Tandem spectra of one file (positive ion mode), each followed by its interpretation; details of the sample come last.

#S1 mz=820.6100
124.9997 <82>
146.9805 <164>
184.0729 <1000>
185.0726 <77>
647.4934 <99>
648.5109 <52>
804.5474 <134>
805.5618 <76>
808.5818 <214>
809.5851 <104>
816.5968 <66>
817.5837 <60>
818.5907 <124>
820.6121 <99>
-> Best ion formula, uncertain: C44H87NO10P+. Likely class: Glycerophospholipids. Observed at 15.5 min.

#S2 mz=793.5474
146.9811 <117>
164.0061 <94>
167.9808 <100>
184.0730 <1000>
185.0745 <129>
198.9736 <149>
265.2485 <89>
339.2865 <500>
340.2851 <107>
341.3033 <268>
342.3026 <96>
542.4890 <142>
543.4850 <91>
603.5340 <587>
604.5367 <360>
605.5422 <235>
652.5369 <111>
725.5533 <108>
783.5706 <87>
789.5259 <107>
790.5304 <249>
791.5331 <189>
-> Best ion formula, uncertain: C44H78N2O8P+. Another ion of the same compound would help confirm this. Observed at 13.4 min.
Peak assignments: 198.9736: C2H4N2O7P+ | 339.2865: C21H39O3+ | 340.2851: C20H38NO3+ | 341.3033: C21H41O3+

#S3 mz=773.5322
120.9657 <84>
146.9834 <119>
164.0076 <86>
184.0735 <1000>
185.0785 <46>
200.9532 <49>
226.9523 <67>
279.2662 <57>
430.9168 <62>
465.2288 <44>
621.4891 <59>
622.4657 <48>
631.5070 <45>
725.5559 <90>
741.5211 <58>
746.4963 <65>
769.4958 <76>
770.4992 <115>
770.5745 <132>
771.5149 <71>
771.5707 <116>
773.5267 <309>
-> Best ion formula, uncertain: C45H75NO7P+. Observed at 14.2 min.

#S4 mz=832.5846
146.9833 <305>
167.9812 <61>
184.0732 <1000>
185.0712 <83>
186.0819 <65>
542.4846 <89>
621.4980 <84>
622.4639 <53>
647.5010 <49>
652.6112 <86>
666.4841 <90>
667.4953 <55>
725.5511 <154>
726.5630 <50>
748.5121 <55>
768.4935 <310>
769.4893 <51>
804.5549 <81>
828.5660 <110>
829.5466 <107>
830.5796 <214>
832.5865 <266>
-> Probably PC 40:7, C48H82NO8P, as [M+H]+. Observed at 14.1 min.
Peak assignments: 725.5511: C42H78O7P+ (loss of C6H5NO) | 748.5121: C46H71NO5P+ (loss of C2H12O3) | 804.5549: C46H79NO8P+ (loss of C2H4)

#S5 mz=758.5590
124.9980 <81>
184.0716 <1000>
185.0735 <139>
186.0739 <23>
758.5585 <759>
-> Best ion formula, uncertain: C42H79NO8P+. Likely class: Glycerophospholipids. The selected precursor is its M+2 isotope peak. Observed at 16.6 min.

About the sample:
Source: Homo sapiens
Mass spectrometer: maXis
Study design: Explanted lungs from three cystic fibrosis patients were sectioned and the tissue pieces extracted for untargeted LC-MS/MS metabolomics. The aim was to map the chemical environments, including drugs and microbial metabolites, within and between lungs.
Extract: ethyl acetate:methanol:water 2:2:1
Clinical group: cystic fibrosis
Material: lung tissue
Project: Cystic Fibrosis Human lung tissue
